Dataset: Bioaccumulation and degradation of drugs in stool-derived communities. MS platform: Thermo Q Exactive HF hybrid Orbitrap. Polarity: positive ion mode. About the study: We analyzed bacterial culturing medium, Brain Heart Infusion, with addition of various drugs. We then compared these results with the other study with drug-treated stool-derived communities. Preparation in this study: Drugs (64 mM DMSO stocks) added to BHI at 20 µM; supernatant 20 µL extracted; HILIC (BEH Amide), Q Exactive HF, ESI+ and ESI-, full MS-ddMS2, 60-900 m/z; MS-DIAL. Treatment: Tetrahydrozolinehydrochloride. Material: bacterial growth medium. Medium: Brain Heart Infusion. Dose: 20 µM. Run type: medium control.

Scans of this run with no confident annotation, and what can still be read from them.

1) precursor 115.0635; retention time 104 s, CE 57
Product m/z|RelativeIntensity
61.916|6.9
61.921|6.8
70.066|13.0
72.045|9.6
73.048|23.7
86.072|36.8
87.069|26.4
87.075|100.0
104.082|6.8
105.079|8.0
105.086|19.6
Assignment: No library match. No confident formula. Low-mass fragments fit 72.045 C3H6NO+, 70.066 C4H8N+. The spectrum may be mixed.

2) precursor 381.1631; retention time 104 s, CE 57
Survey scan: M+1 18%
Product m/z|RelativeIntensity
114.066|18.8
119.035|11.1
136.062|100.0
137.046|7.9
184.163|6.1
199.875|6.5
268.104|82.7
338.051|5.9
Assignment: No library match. No confident formula. Low-mass fragments fit 137.046 C5H5N4O+, 136.062 C5H6N5+, 119.035 C5H3N4+, 114.066 C4H8N3O+. Commonly read as 136.062 (protonated adenine), though other structures fit.

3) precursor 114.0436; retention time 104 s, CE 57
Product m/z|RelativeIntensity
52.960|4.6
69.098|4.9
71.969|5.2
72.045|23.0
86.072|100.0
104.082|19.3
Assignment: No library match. No confident formula. Low-mass fragments fit 72.045 C3H6NO+. The spectrum may be mixed.

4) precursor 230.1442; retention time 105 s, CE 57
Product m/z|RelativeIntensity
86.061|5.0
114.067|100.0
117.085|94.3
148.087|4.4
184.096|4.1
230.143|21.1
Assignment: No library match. No confident formula.

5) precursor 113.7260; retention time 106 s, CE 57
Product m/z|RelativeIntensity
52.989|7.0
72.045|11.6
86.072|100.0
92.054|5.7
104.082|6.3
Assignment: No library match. No confident formula. The spectrum may be mixed.

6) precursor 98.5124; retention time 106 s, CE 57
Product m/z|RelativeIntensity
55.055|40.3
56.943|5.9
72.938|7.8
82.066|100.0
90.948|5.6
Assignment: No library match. No confident formula.

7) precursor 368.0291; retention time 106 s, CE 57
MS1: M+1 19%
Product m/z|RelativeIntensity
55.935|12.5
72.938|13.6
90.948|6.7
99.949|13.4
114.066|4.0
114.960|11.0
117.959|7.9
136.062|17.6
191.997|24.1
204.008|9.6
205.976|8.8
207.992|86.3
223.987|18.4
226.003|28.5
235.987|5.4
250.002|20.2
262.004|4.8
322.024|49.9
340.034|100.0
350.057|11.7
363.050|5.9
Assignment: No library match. No confident formula. Losses from the precursor: CO to 340.034, CH2O2 to 322.024, C6H8O6 to 191.997. Low-mass fragments fit 136.062 C5H6N5+. Commonly read as 136.062 (protonated adenine), though other structures fit.

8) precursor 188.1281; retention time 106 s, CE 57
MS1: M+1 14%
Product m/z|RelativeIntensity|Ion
69.070|8.8|C5H9+
70.066|6.8|C4H8N+
74.061|14.6|C3H8NO+
82.066|4.4|C5H8N+
86.060|14.2|C4H8NO+
100.076|4.7|C5H10NO+ (C4H8O2 lost)
142.123|100.0|C8H16NO+ (CH2O2 lost)
188.129|6.9|C9H18NO3+ precursor
Assignment: [M+H]+ of C9H17NO3; probably 4-methyl-2-(2-oxopropylamino)pentanoic acid, CC(=O)CNC(CC(C)C)C(=O)O or a near isomer. Likely class: Carboxylic acids and derivatives. Estimated probability 0.75.
Candidates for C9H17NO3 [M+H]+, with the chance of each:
- 0.75 4-methyl-2-(2-oxopropylamino)pentanoic acid, CC(=O)CNC(CC(C)C)C(=O)O
- 0.06 CC(C)CC(NC(C)C=O)C(=O)O
- 0.19 none of these

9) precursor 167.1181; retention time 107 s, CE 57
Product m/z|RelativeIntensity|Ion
54.034|17.0|C3H4N+
81.045|100.0|C4H5N2+ (C5H10O lost)
95.061|6.1|C5H7N2+ (C4H8O lost)
107.061|4.5|C6H7N2+ (C3H8O lost)
108.068|4.9|
122.071|38.2|
135.092|12.1|C8H11N2+ (CH4O lost)
136.100|7.4|
137.107|14.9|C8H13N2+ (CH2O lost)
139.098|44.8|
149.107|12.4|C9H13N2+ (H2O lost)
167.118|97.3|C9H15N2O+ precursor
Assignment: C9H15N2O+; most likely C9H14N2O as [M+H]+. No structure assigned. Estimated probability 0.82. The spectrum may be mixed.

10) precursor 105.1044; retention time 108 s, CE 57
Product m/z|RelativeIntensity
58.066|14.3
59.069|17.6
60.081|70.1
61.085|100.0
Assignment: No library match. No confident formula. Low-mass fragments fit 60.081 C3H10N+, 58.066 C3H8N+. The spectrum may be mixed.

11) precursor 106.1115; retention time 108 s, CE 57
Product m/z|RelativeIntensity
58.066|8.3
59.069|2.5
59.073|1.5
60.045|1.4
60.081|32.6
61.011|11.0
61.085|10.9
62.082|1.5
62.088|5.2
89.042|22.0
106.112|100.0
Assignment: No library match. No confident formula. Low-mass fragments fit 60.081 C3H10N+. The spectrum may be mixed.

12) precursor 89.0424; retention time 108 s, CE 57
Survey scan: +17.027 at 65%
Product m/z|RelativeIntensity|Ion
61.011|100.0|C2H5S+ (C2H4 lost)
72.938|6.6|
87.004|7.6|
89.042|63.3|C4H9S+ precursor
Assignment: C4H9S+; most likely C4H8S as [M+H]+. No structure assigned. Estimated probability 0.75.
Candidates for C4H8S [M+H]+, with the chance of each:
- 0.40 Tetrahydrothiophene, C1CCSC1
- 0.04 CS12CC1C2
- 0.03 but-2-ene-2-thiol, CC=C(C)S
- 0.03 1-(methylthio)prop-1-ene, CC=CSC
- 0.50 none of these

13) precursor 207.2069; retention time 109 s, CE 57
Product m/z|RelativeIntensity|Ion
60.081|10.4|C3H10N+
104.107|100.0|C5H14NO+
Assignment: Best ion formula, uncertain: C10H27N2O2+. Estimated probability 0.66.

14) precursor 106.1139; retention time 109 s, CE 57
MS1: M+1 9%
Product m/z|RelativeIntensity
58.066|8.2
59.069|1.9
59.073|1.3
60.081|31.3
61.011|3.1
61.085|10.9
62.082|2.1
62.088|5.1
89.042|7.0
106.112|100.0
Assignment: Likely Choline, C[N+](C)(C)CCO (C5H14NO, [M]+). Likely class: Organonitrogen compounds. The selected precursor is its M+2 isotope peak. Estimated probability 0.77.

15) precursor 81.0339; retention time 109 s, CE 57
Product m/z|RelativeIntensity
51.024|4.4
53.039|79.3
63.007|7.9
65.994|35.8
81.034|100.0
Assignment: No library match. No confident formula. Losses from the precursor: CO to 53.039. Low-mass fragments fit 53.039 C4H5+, 51.024 C4H3+.

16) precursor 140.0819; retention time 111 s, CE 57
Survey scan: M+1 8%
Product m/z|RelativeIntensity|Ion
54.034|6.1|C3H4N+ (C3H6N2O lost)
54.947|1.7|
57.935|2.1|
70.942|1.6|
71.061|8.4|C3H7N2+ (C3H3NO lost)
81.045|39.9|C4H5N2+ (C2H5NO lost)
95.061|1.8|C5H7N2+ (CH3NO lost)
96.064|1.9|
99.056|5.1|C4H7N2O+ (C2H3N lost)
111.968|1.7|
116.972|2.5|
122.071|9.1|C6H8N3+ (H2O lost)
140.082|100.0|C6H10N3O+ precursor
Assignment: Likely 4-Amino-5-hydroxymethyl-2-methylpyrimidine, Cc1ncc(CO)c(=N)[nH]1 (C6H9N3O, [M+H]+). Likely class: Diazines. Estimated probability 0.72.
Candidates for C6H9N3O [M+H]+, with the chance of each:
- 0.72 4-Amino-5-hydroxymethyl-2-methylpyrimidine, Cc1ncc(CO)c(=N)[nH]1
- 0.28 none of these
